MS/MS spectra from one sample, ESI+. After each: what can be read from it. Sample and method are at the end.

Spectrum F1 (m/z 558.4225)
strong (>30%): 117.0912 [C6H13O2+] 175.1333 [C9H19O3+]
medium (5-30%): 233.1752 [C12H25O4+] 115.0756 [C6H11O2+] 447.3478 99.0807 [C6H11O+]
weak (<5%): 101.0961 97.0650 291.2183
What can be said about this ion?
Tentatively PPG (9), CC(O)COC(C)COC(C)COC(C)COC(C)COC(C)COC(C)COC(C)COC(C)CO (C27H56O10, [M+NH4]+). Class: Organooxygen compounds. (p = 0.66). Eluted at 8.4 min.
Chance of each structure for C27H56O10 [M+NH4]+: PPG (9), CC(O)COC(C)COC(C)COC(C)COC(C)COC(C)COC(C)COC(C)COC(C)CO 0.66; something else 0.34

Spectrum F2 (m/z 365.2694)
strong (>30%): 365.2696 [precursor] 164.0557
medium (5-30%): 146.0450 118.0501 153.1277 [C10H17O+] 347.2586 [C22H35O3+] 76.0397 135.1171 [C10H15+] 185.1540 [C11H21O2+] 107.0857 [C8H11+] 93.0701 [C7H9+] 185.0810 [C9H13O4+] 81.0702 [C6H9+] 143.0706 [C7H11O3+] 95.0857 [C7H11+] 119.0858 [C9H11+] 109.1014 [C8H13+] 149.0963 [C10H13O+] 97.0649 [C6H9O+] 133.1014 [C10H13+] 151.0758 [C9H11O2+] 145.1018 [C11H13+]
weak (<5%): 121.1013 [C9H13+] 123.0806 [C8H11O+] 105.0701 [C8H9+] 109.0648 [C7H9O+] 347.1899 131.0856 [C10H11+] 165.0913 [C10H13O2+] 135.0805 [C9H11O+] 99.0444 [C5H7O2+] 189.1281 [C13H17O+] 287.1642 315.1594 333.1702 79.0545 [C6H7+]
What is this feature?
Ion formula probably C22H37O4+. (p = 0.85). Eluted at 8.5 min.
Chance of each structure: misoprostol, CCCCC(C)(O)CC=CC1C(O)CC(=O)C1CCCCCCC(=O)OC as [M+H-H2O]+ 0.22; CCCCC(C)(O)CC=CC1C=CC(=O)C1CCCCCCC(=O)OC as [M+H]+ 0.04; something else 0.74

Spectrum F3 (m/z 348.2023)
strong (>30%): 164.0556 [C5H10NO5+] 118.0500 [C4H8NO3+] 146.0450 [C5H8NO4+] 76.0397 [C2H6NO2+] 153.1277 [C10H17O+] 135.1170 [C10H15+]
medium (5-30%): 107.0857 [C8H11+] 185.1539 [C11H21O2+] 97.0649 [C6H9O+] 93.0701 [C7H9+] 95.0857 [C7H11+] 81.0701 [C6H9+] 109.1014 [C8H13+] 83.0858 [C6H11+] 79.0546 [C6H7+]
weak (<5%): 111.1169 [C8H15+] 130.0865 [C6H12NO2+] 111.0807 [C7H11O+]
Which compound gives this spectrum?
Ion formula probably C16H30NO7+. (p = 0.72). Eluted at 8.5 min.

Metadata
Source given for the study: environmental samples
Acquired on: Q Exactive
Study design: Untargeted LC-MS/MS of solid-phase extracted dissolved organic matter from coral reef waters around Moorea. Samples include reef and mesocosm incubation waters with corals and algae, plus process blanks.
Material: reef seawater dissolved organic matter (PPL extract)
Extract: solid-phase extraction (PPL)
Setting: coral reef, Moorea
Study: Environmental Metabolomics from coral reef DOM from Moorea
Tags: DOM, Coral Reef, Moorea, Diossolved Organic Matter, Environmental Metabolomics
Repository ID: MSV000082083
